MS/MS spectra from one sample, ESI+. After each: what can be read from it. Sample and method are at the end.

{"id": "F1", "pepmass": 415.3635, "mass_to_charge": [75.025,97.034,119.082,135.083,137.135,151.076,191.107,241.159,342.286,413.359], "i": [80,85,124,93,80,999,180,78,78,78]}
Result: Small ions: 151.076 C9H11O2+, 119.082 C4H11N2O2+. No formula scored well. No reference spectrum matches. tR 471 s.

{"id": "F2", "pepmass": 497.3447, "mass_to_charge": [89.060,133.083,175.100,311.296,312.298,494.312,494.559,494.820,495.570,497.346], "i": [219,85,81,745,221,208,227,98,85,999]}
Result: Best ion formula, uncertain: C26H50NaO7+. Another ion of the same compound would help confirm this. tR 472 s.

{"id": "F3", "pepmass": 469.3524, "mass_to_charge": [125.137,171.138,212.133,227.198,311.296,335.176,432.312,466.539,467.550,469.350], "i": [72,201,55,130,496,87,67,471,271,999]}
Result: Best ion formula, uncertain: C27H49O6+. tR 474 s.

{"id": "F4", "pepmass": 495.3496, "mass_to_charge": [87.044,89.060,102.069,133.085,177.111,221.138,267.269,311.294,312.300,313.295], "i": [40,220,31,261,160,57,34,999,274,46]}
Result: Small ions: 133.085 C6H13O3+, 89.060 C4H9O2+. Often a marker: 133.085 (polyethylene glycol unit), 89.060 (polyethylene glycol unit); isomers are possible. No formula scored well. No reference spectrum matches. tR 475 s.

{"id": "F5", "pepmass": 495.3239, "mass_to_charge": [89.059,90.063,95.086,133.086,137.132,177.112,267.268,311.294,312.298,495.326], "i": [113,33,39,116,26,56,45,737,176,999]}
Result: Small ions: 133.086 C6H13O3+, 95.086 C7H11+, 89.059 C4H9O2+. Often a marker: 133.086 (polyethylene glycol unit), 89.059 (polyethylene glycol unit); isomers are possible. No formula scored well. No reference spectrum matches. tR 476 s.

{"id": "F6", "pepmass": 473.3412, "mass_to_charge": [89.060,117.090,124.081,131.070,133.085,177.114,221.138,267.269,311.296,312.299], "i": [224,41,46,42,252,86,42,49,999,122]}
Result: Best ion formula, uncertain: C31H46NaO2+. This scan alone may not settle the call. tR 476 s.

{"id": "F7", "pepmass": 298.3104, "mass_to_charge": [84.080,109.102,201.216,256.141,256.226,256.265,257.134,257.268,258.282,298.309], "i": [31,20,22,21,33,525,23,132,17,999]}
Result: Ion formula C19H40NO+; adduct and structure open. This scan alone may not settle the call. tR 476 s.

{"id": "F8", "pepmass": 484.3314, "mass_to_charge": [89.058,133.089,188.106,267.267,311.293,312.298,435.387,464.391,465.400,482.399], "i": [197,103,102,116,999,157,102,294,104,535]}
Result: No formula scored well. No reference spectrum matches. tR 476 s.

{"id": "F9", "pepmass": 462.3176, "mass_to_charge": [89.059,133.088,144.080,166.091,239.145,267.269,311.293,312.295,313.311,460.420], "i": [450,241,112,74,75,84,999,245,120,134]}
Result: Small ions: 144.080 C10H10N+, 89.059 C4H9O2+. Often a marker: 89.059 (polyethylene glycol unit); isomers are possible. No formula scored well. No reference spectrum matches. tR 477 s.

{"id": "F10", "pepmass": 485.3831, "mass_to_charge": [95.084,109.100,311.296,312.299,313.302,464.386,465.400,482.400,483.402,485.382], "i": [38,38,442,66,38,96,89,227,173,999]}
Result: Best ion formula, uncertain: C28H53O6+. tR 477 s.

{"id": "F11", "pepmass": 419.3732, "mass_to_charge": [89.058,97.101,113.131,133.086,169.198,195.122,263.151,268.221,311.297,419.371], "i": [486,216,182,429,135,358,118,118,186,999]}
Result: C24H51O5+; most likely C24H50O5 as [M+H]+. No structure assigned. tR 478 s.

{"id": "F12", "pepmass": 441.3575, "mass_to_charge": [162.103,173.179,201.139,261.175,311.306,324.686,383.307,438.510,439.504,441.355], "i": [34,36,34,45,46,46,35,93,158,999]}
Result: Best ion formula, uncertain: C26H49O5+. This scan alone may not settle the call. tR 478 s.

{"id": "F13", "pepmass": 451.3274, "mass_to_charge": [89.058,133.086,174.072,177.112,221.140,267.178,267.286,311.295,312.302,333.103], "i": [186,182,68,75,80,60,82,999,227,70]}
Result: Small ions: 133.086 C6H13O3+. Often a marker: 133.086 (polyethylene glycol unit); isomers are possible. Tentative formulas, best first: C23H47O8+ (35% of fragment height). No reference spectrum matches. tR 478 s.

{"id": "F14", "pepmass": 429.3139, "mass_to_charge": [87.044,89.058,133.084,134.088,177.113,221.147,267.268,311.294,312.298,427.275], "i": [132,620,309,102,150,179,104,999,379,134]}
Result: Small ions: 87.044 C4H7O2+. No formula scored well. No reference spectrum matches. tR 479 s.

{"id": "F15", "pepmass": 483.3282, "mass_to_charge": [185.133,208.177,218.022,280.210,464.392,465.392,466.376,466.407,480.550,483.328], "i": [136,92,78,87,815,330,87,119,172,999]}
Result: Best ion formula, uncertain: C25H48NaO7+. Another ion of the same compound would help confirm this. tR 479 s.

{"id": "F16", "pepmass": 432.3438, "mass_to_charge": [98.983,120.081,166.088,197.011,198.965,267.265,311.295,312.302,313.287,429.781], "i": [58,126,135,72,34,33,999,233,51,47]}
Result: Best ion formula, uncertain: C25H47NNaO3+. Another ion of the same compound would help confirm this. (p = 0.52). tR 481 s.
Fragment ions: 311.295 = C20H39O2+; 120.081 = C8H10N+

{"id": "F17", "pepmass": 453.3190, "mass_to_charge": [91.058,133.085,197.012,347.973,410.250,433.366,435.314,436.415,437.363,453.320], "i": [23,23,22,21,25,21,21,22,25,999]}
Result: Best ion formula, uncertain: C24H46NaO6+. This scan alone may not settle the call. tR 482 s.

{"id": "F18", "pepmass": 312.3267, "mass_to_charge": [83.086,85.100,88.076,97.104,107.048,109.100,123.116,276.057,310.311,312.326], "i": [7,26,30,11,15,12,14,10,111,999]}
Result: Best ion formula, uncertain: C20H42NO+. tR 483 s.

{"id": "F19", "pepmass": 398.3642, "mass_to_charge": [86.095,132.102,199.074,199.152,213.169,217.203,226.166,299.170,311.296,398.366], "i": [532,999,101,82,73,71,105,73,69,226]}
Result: C24H48NO3+; most likely C24H47NO3 as [M+H]+. No structure assigned. This scan alone may not settle the call. (p = 0.92). tR 484 s.
Fragment ions: 398.366 = C24H48NO3+ (precursor); 132.102 = C6H14NO2+; 86.095 = C5H12N+
Candidates for C24H47NO3 [M+H]+, with the chance of each: 0.28 4-methyl-2-(octadecanoylamino)pentanoic acid, CCCCCCCCCCCCCCCCCC(=O)NC(CC(C)C)C(=O)O; 0.16 2-(octadecanoylamino)hexanoic acid, CCCCCCCCCCCCCCCCCC(=O)NC(CCCC)C(=O)O; 0.56 something else

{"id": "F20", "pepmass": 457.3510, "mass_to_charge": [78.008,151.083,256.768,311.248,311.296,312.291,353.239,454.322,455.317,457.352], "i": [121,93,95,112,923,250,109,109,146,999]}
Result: Best ion formula, uncertain: C26H49O6+. This scan alone may not settle the call. tR 484 s.

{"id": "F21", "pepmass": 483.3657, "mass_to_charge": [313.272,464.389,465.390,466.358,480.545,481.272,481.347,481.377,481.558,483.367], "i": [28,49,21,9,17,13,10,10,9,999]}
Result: Best ion formula, uncertain: C26H52NaO6+. Another ion of the same compound would help confirm this. tR 488 s.

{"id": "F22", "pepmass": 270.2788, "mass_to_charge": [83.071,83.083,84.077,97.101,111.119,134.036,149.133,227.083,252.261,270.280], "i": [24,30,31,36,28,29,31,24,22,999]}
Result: Best ion formula, uncertain: C17H36NO+. tR 489 s.

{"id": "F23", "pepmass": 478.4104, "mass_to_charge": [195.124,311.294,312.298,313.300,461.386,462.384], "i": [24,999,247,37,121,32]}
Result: Ion formula C26H56NO6+; adduct and structure open. Much of the strong signal is not assigned to this ion. tR 490 s.

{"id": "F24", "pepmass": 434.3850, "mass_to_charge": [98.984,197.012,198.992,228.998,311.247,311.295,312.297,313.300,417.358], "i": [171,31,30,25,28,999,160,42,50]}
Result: Ion formula C24H52NO5+; adduct and structure open. Much of the strong signal is not assigned to this ion. tR 492 s.

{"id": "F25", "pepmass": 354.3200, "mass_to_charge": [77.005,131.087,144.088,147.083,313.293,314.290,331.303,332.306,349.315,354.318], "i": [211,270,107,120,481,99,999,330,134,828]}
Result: No formula scored well. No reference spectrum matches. tR 494 s.

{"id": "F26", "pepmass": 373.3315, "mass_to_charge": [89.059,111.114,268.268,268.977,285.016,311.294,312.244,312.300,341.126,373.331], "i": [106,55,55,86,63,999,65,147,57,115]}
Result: C22H45O4+; most likely C22H44O4 as [M+H]+. No structure assigned. (p = 0.82). tR 495 s.
Fragment ions: 373.331 = C22H45O4+ (precursor); 311.294 = C20H39O2+ (loss of C2H6O2)
Candidates for C22H44O4 [M+H]+, with the chance of each: 0.39 2-(2-hydroxyethoxy)ethyl octadecanoate, CCCCCCCCCCCCCCCCCC(=O)OCCOCCO; 0.22 2-(2-hydroxyethoxy)ethyl 16-methylheptadecanoate, CC(C)CCCCCCCCCCCCCCC(=O)OCCOCCO; 0.06 2-(2-hydroxyethoxy)ethyl 2-octyldecanoate, CCCCCCCCC(CCCCCCCC)C(=O)OCCOCCO; 0.33 something else

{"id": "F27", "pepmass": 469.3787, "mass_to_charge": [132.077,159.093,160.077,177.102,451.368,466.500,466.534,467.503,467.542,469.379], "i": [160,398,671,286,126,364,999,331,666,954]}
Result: Ion formula C30H49N2O2+; adduct and structure open. tR 495 s.

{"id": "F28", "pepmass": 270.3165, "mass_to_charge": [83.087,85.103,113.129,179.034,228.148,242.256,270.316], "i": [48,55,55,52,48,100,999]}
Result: Best ion formula, uncertain: C18H40N+. tR 496 s.

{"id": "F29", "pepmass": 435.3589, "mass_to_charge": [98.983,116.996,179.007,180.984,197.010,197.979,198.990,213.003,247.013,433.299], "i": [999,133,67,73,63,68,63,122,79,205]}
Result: Ion formula C24H52O4P+; adduct and structure open. This scan alone may not settle the call. tR 499 s.

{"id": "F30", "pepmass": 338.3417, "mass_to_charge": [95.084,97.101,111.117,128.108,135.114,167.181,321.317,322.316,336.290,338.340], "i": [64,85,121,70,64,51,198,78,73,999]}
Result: Ion formula C22H44NO+; adduct and structure open. tR 501 s.

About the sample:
Sample origin: Homo sapiens
MS platform: maXis impact HD
Preparation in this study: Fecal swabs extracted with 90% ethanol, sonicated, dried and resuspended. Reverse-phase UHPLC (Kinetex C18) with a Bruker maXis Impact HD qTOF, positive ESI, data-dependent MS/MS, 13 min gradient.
Extract: 90% ethanol-water
Method: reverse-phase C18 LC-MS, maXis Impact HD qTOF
Material: stool (fecal swab)
Title: American Gut Phase 1 - Metabolomics
MassIVE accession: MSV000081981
